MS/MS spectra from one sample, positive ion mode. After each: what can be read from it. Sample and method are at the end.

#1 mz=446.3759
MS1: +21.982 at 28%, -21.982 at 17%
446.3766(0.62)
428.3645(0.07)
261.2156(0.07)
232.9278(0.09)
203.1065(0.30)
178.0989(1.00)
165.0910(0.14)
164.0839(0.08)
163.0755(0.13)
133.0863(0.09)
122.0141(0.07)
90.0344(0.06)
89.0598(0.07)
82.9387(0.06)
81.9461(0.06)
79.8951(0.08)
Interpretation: Low-mass fragments fit 90.0344 C6H4N+, 89.0598 C4H9O2+. Ranked ion formulas (unconfirmed): C25H53NO3P+ 0.40; C27H48N3O2+ 0.11. Observed at 4.7 min. CE 35.

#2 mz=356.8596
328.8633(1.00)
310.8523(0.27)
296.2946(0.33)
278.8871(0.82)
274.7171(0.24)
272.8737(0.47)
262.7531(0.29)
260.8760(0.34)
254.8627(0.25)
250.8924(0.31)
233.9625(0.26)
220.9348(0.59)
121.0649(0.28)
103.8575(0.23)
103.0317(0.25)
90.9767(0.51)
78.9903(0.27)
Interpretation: Reads as inorganic or metal-containing ion. (p = 0.65) The spectrum may be mixed. Observed at 4.4 min. CE 35.

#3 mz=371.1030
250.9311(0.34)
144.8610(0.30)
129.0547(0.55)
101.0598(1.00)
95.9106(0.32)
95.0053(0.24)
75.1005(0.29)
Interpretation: Low-mass fragments fit 129.0547 C6H9O3+, 101.0598 C5H9O2+. The spectrum may be mixed. Observed at 4.3 min. CE 35.

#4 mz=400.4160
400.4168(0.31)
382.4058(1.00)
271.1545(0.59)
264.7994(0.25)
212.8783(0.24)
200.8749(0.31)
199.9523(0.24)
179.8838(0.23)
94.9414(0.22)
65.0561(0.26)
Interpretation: Tentative composition C25H54NO2+. Some main peaks are unassigned, so the spectrum may be mixed. Observed at 5.0 min. CE 35.

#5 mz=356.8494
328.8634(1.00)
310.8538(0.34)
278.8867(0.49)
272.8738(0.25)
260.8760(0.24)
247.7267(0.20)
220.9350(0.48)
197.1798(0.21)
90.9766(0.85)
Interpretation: Reads as inorganic or metal-containing ion. (p = 0.80) The spectrum may be mixed. Observed at 4.2 min. CE 35.

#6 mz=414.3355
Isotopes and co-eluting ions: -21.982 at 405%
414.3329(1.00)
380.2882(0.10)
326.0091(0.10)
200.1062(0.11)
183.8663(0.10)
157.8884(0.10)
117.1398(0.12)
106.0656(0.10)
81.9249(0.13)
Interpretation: Tentative composition C25H45NNaO2+. This ion alone may not settle the call. Observed at 4.0 min. CE 35.

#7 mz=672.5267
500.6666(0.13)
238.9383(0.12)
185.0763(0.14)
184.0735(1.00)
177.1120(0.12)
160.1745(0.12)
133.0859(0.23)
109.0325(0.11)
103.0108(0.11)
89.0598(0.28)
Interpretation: Low-mass fragments fit 89.0598 C4H9O2+. The spectrum may be mixed. Observed at 4.4 min. CE 35.

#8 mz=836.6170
791.1610(0.22)
667.4904(0.24)
483.0432(0.21)
456.6829(0.20)
277.3466(0.17)
177.1122(0.46)
168.1265(0.20)
162.1349(0.17)
137.9806(0.15)
134.0889(0.20)
133.0858(0.95)
97.1011(0.13) "C7H13+"
89.0596(1.00)
Interpretation: Tentative composition C48H87NO8P+. (p = 0.56). Observed at 5.0 min. CE 35.

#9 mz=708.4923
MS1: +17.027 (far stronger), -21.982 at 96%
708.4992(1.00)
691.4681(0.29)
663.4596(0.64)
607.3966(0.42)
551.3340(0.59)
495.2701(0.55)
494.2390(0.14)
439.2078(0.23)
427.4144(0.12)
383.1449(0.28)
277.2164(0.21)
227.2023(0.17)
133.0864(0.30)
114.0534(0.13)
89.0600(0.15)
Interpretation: Low-mass fragments fit 89.0600 C4H9O2+. Observed at 4.2 min. CE 35.

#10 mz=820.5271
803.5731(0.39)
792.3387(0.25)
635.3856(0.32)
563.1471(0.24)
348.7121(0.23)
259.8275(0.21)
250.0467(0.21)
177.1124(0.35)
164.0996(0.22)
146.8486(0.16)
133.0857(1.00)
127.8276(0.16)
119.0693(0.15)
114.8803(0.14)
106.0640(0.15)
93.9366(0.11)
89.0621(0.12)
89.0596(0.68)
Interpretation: Low-mass fragments fit 89.0596 C4H9O2+. Observed at 4.2 min. CE 35.

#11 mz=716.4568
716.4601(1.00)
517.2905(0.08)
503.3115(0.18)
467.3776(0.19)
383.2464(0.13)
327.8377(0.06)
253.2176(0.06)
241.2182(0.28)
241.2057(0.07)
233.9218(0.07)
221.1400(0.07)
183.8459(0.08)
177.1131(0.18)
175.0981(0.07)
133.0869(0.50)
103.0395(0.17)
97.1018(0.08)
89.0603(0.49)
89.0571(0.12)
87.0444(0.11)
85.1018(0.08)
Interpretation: Low-mass fragments fit 103.0395 C4H7O3+, 97.1018 C7H13+, 89.0603 C4H9O2+, 87.0444 C4H7O2+, 85.1018 C6H13+. The spectrum may be mixed. Observed at 4.0 min. CE 35.

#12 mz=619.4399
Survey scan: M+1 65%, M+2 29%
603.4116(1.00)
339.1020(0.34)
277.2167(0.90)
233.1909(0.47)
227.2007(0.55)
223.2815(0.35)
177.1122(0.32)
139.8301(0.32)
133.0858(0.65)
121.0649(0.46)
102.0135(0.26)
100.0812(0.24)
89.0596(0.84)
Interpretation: Low-mass fragments fit 121.0649 C8H9O+, 89.0596 C4H9O2+. Ranked ion formulas (unconfirmed): C33H63O10+ 0.17. Observed at 4.9 min. CE 35.

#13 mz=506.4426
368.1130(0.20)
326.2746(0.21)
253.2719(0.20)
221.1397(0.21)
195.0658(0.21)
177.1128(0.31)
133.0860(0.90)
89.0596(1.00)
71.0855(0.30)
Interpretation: Low-mass fragments fit 89.0596 C4H9O2+, 71.0855 C5H11+. The spectrum may be mixed. Observed at 4.2 min. CE 35.

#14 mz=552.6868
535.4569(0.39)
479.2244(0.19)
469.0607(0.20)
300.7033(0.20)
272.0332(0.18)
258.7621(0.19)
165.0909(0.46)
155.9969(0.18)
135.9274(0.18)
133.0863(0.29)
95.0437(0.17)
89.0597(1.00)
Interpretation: Low-mass fragments fit 89.0597 C4H9O2+. Observed at 4.4 min. CE 35.

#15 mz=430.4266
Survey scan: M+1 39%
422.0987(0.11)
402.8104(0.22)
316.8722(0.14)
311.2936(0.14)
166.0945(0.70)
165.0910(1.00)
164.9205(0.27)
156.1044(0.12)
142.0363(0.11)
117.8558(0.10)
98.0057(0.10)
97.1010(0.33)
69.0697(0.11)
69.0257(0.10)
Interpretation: Low-mass fragments fit 97.1010 C7H13+, 69.0697 C5H9+. Observed at 4.0 min. CE 35.

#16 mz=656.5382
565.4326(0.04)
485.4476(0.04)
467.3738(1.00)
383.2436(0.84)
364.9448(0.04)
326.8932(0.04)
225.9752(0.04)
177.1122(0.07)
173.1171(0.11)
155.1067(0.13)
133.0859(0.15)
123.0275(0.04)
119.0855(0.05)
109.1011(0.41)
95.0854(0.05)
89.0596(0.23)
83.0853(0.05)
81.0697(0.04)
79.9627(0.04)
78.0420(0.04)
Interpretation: Low-mass fragments fit 173.1171 C9H17O3+, 155.1067 C9H15O2+, 119.0855 C9H11+, 109.1011 C8H13+, 89.0596 C4H9O2+. Observed at 4.0 min. CE 35.

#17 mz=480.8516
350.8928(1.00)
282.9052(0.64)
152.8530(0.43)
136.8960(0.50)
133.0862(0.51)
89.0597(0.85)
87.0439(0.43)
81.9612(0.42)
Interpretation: Reads as inorganic or metal-containing ion. (p = 0.65) The spectrum may be mixed. Observed at 4.3 min. CE 35.

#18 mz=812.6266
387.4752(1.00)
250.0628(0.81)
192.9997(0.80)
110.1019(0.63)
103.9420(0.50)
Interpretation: Tentative composition C46H86NO10+. A better scan would help confirm this. Observed at 4.8 min. CE 35.

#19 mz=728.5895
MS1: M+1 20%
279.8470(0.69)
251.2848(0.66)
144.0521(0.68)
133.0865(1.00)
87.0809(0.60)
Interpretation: Likely formula C38H78O11 ([M+NH4]+, ion C38H82NO11+). Some main peaks are unassigned, so the spectrum may be mixed. Observed at 4.7 min. CE 35.

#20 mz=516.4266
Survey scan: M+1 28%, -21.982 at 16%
443.1400(0.72)
396.2053(0.72)
323.3312(0.66) "C22H43O+ (C7H15NO5 lost)"
165.0912(1.00) "C10H13O2+"
119.9446(0.75)
89.0596(0.82)
88.0756(0.71) "C4H10NO+"
Interpretation: Tentative composition C29H58NO6+. (p = 0.59). Observed at 4.3 min. CE 35.

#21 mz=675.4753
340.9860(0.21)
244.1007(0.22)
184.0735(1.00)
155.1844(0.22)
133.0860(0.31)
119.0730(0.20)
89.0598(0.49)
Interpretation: Low-mass fragments fit 89.0598 C4H9O2+. Observed at 4.3 min. CE 35.

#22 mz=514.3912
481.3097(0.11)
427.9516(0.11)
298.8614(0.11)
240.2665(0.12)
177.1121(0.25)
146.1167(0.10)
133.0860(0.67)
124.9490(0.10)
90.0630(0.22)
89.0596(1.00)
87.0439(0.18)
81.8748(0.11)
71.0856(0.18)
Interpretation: Low-mass fragments fit 89.0596 C4H9O2+, 87.0439 C4H7O2+, 71.0856 C5H11+. Observed at 4.1 min. CE 35.

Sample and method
Organism: Homo sapiens
Mass spectrometer: Obitrap ID-X Tribrid
Sample: method: reversed-phase C18, positive ESI, lipidomics; time: 2-10 days (fresh, pre-placement); decomposition stage: Fresh; material: tibial bone; clinical group: deceased body donor
Dataset: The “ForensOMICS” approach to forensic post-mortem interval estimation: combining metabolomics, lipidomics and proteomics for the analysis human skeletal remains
